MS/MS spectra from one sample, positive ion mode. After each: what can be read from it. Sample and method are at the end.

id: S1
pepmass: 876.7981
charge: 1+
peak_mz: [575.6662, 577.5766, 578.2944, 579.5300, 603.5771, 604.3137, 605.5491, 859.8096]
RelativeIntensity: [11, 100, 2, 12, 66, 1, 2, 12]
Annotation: Composition C55H106NO6+; not identified further. This scan alone may not settle the call. Retention time: 1686 s.

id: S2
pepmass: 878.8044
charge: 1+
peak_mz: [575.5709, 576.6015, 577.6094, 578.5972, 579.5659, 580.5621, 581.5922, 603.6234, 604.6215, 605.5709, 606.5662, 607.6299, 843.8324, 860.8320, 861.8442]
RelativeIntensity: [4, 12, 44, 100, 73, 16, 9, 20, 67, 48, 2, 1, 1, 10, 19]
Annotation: Best ion formula, uncertain: C55H106NO6+. What was isolated is the M+2 isotope of that ion. Retention time: 1686 s.

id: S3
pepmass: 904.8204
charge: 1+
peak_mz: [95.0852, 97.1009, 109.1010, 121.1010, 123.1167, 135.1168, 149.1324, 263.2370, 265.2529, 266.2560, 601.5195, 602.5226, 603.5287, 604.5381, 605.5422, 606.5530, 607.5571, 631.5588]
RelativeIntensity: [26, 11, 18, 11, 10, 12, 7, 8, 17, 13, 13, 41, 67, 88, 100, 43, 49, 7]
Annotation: Best ion formula, uncertain: C57H108NO6+. What was isolated is the M+2 isotope of that ion. Retention time: 1687 s.

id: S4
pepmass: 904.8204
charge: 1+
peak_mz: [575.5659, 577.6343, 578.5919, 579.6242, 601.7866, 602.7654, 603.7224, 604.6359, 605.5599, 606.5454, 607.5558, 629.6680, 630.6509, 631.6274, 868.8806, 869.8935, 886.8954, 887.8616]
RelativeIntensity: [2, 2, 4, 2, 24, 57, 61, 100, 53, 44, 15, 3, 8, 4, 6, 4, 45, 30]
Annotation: Composition C57H108NO6+; not identified further. What was isolated is the M+2 isotope of that ion. Retention time: 1688 s.

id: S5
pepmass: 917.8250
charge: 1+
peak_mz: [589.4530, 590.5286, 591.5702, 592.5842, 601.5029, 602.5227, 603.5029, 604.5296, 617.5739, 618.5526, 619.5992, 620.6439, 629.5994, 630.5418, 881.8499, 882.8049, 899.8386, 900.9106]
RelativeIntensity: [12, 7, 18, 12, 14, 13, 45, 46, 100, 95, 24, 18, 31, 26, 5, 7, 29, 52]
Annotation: Best ion formula, uncertain: C57H109N2O6+. This scan alone may not settle the call. Confidence 0.78. Retention time: 1688 s.

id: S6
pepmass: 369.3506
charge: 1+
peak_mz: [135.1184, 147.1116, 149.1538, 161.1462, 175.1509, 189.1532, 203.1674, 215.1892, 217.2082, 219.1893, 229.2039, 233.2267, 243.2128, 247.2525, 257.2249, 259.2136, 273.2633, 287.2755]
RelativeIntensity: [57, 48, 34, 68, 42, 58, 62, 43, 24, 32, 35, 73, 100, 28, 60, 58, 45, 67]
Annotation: Best ion formula, uncertain: C27H45+. This scan alone may not settle the call. Some main peaks are unassigned, so the spectrum may be mixed. Retention time: 1690 s.

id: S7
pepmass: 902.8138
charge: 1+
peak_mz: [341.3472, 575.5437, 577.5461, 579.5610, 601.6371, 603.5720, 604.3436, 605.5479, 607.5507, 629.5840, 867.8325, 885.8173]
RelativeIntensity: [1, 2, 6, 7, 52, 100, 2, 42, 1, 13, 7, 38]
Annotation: Best ion formula, uncertain: C57H108NO6+. This scan alone may not settle the call. Confidence 0.72. Retention time: 1693 s.

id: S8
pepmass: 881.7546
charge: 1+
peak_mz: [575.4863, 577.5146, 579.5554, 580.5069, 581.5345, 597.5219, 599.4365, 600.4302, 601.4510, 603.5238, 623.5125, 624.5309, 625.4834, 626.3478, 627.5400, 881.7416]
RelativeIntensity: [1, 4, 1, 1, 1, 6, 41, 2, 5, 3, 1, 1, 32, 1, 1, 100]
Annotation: Best ion formula, uncertain: C55H102NaO6+. Retention time: 1694 s.

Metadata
Sample origin: Homo sapiens
Preparation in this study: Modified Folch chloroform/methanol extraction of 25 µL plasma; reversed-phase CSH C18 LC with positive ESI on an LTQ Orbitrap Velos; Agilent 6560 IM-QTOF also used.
Extract: modified Folch chloroform/methanol
Material: plasma
Method: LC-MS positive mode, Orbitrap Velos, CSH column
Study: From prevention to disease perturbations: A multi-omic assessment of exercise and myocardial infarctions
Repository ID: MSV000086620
